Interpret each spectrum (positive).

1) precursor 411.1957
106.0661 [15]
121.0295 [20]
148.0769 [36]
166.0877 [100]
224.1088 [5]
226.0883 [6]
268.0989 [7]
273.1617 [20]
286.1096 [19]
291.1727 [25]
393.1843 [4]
Likely formula C23H26N2O5 ([M+H]+, ion C23H27N2O5+). Estimated probability 0.85. Retention time: 330 s.
Annotated peaks: 106.0661 C7H8N+ | 121.0295 C7H5O2+ | 148.0769 C9H10NO+ | 166.0877 C9H12NO2+ | 224.1088 C15H14NO+ | 226.0883 C14H12NO2+ | 268.0989 C16H14NO3+ | 273.1617 C16H21N2O2+ | 286.1096 C16H16NO4+ | 291.1727 C16H23N2O3+ | 393.1843 C23H25N2O4+ (H2O lost)

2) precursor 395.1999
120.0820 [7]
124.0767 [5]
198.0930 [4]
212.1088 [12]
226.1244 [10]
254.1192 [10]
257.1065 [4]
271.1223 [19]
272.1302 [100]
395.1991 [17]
Likely formula C23H26N2O4 ([M+H]+, ion C23H27N2O4+). A better scan would help confirm this. Estimated probability 0.71. Retention time: 334 s.
Annotated peaks: 120.0820 C8H10N+ | 124.0767 C7H10NO+ | 198.0930 C13H12NO+ | 212.1088 C14H14NO+ | 226.1244 C15H16NO+ | 254.1192 C16H16NO2+ | 272.1302 C16H18NO3+ | 395.1991 precursor

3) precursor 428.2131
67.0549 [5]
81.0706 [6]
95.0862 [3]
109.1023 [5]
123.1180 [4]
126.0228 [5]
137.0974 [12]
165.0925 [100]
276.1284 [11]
Likely formula C21H33NO6S ([M+H]+, ion C21H34NO6S+). Class: Benzopyrans. Estimated probability 0.82. Retention time: 335 s.
Structure candidates for C21H33NO6S [M+H]+, most likely first: 18% Cc1c(C)c2c(c(C)c1O)CCC(C)(CCCC(C)C(=O)NCCS(=O)(=O)O)O2 (in silico) | 82% something else
Annotated peaks: 67.0549 C5H7+ | 81.0706 C6H9+ | 109.1023 C8H13+ | 123.1180 C9H15+ | 126.0228 C2H8NO3S+ | 137.0974 C9H13O+ | 165.0925 C10H13O2+ | 276.1284 C12H22NO4S+

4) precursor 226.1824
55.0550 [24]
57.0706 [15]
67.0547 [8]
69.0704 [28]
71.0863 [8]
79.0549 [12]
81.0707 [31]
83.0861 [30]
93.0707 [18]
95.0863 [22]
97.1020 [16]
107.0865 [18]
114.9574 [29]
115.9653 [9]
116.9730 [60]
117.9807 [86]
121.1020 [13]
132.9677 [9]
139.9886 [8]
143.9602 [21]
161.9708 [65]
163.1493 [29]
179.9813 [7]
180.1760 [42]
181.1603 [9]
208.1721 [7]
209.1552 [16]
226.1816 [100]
Ion formula C13H24NO2+; adduct and structure open. A better scan would help confirm this. Estimated probability 0.98. Retention time: 335 s.
Annotated peaks: 55.0550 C4H7+ | 57.0706 C4H9+ | 67.0547 C5H7+ | 69.0704 C5H9+ | 71.0863 C5H11+ | 79.0549 C6H7+ | 81.0707 C6H9+ | 83.0861 C6H11+ | 93.0707 C7H9+ | 95.0863 C7H11+ | 97.1020 C7H13+ | 107.0865 C8H11+ | 121.1020 C9H13+ | 163.1493 C12H19+ (CH5NO2 lost) | 180.1760 C12H22N+ (CH2O2 lost) | 181.1603 C12H21O+ (CH3NO lost) | 208.1721 C13H22NO+ (H2O lost) | 209.1552 C13H21O2+ (NH3 lost) | 226.1816 precursor

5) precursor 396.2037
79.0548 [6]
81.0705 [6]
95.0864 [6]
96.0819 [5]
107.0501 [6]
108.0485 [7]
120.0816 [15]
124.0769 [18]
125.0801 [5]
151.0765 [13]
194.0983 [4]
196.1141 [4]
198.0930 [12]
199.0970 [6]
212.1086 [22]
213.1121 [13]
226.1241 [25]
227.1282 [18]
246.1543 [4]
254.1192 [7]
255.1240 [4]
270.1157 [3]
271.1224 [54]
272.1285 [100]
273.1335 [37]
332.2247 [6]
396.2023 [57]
Tentative formulas, best first: C20H30NO7+ 0.51. Under C20H30NO7+: assigned ions: 271.1224 C13H19O6+, 227.1282 C12H19O4+, 213.1121 C11H17O4+, 212.1086 C14H14NO+, 198.0930 C13H12NO+, 151.0765 C9H11O2+, 107.0501 C7H7O+, 95.0864 C7H11+, 81.0705 C6H9+, 79.0548 C6H7+. Retention time: 338 s.

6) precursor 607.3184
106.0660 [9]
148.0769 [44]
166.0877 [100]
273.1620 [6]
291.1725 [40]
Best ion formula, uncertain: C33H43N4O7+. Class: Tetrapyrroles and derivatives. A better scan would help confirm this. Estimated probability 0.86. Retention time: 338 s.
Annotated peaks: 106.0660 C7H8N+ | 148.0769 C9H10NO+ | 166.0877 C9H12NO2+ | 273.1620 C16H21N2O2+ | 291.1725 C16H23N2O3+

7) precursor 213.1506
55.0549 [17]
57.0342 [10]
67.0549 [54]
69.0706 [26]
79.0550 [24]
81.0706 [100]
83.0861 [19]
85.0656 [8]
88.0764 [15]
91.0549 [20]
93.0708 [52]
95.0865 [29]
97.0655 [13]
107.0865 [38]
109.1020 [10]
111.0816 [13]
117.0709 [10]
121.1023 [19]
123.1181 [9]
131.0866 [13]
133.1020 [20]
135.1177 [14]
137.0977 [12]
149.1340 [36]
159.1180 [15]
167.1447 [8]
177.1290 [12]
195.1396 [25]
Ion formula C12H21O3+; adduct and structure open. A better scan would help confirm this. Estimated probability 0.98. Retention time: 338 s.
Annotated peaks: 55.0549 C4H7+ | 57.0342 C3H5O+ | 67.0549 C5H7+ | 69.0706 C5H9+ | 79.0550 C6H7+ | 81.0706 C6H9+ | 83.0861 C6H11+ | 85.0656 C5H9O+ | 91.0549 C7H7+ | 93.0708 C7H9+ | 95.0865 C7H11+ | 97.0655 C6H9O+ | 107.0865 C8H11+ | 109.1020 C8H13+ | 111.0816 C7H11O+ | 117.0709 C9H9+ (C3H12O3 lost) | 121.1023 C9H13+ (C3H8O3 lost) | 123.1181 C9H15+ (C3H6O3 lost) | 131.0866 C10H11+ (C2H10O3 lost) | 133.1020 C10H13+ (C2H8O3 lost) | 135.1177 C10H15+ (C2H6O3 lost) | 137.0977 C9H13O+ (C3H8O2 lost) | 149.1340 C11H17+ (CH2O2 + H2O lost) | 159.1180 C12H15+ (3 H2O lost) | 167.1447 C11H19O+ (CH2O2 lost) | 177.1290 C12H17O+ (2 H2O lost) | 195.1396 C12H19O2+ (H2O lost)

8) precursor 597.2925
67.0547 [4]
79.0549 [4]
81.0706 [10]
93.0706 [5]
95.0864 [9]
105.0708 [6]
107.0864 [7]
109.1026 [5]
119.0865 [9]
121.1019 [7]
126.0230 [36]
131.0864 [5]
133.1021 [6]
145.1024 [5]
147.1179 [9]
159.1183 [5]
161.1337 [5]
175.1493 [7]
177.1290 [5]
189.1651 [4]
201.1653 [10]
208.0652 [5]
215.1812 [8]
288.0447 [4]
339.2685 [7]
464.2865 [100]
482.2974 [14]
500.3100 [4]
Likely Taurochenodeoxycholic acid 3-sulfate, CC(CCC(=O)NCCS(=O)(=O)O)C1CCC2C3C(O)CC4CC(OS(=O)(=O)O)CCC4(C)C3CCC12C or a close isomer (C26H45NO9S2, [M+NH4]+). Class: Steroids and steroid derivatives. Estimated probability 0.87. Retention time: 339 s.
Structure candidates for C26H45NO9S2 [M+NH4]+, most likely first: 37% Taurochenodeoxycholic acid 3-sulfate, CC(CCC(=O)NCCS(=O)(=O)O)C1CCC2C3C(O)CC4CC(OS(=O)(=O)O)CCC4(C)C3CCC12C | 12% Taurochenodeoxycholic acid 7-sulfate, CC(CCC(=O)NCCS(=O)(=O)O)C1CCC2C3C(OS(=O)(=O)O)CC4CC(O)CCC4(C)C3CCC12C | 9% taurodeoxycholic acid 3-sulfate, CC(CCC(=O)NCCS(=O)(=O)O)C1CCC2C3CCC4CC(OS(=O)(=O)O)CCC4(C)C3CC(O)C12C | 42% something else
Annotated peaks: 81.0706 C6H9+ | 93.0706 C7H9+ | 95.0864 C7H11+ | 105.0708 C8H9+ | 107.0864 C8H11+ | 109.1026 C8H13+ | 119.0865 C9H11+ | 121.1019 C9H13+ | 126.0230 C2H8NO3S+ | 131.0864 C10H11+ | 133.1021 C10H13+ | 145.1024 C11H13+ | 147.1179 C11H15+ | 159.1183 C12H15+ | 161.1337 C12H17+ | 175.1493 C13H19+ | 177.1290 C12H17O+ | 201.1653 C15H21+ | 208.0652 C7H14NO4S+ | 215.1812 C16H23+ | 482.2974 C23H48NO5S2+ | 500.3100 C26H46NO6S+ (H3NO3S lost)

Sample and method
Source: Mus musculus
Mass spectrometer: Q Exactive
Study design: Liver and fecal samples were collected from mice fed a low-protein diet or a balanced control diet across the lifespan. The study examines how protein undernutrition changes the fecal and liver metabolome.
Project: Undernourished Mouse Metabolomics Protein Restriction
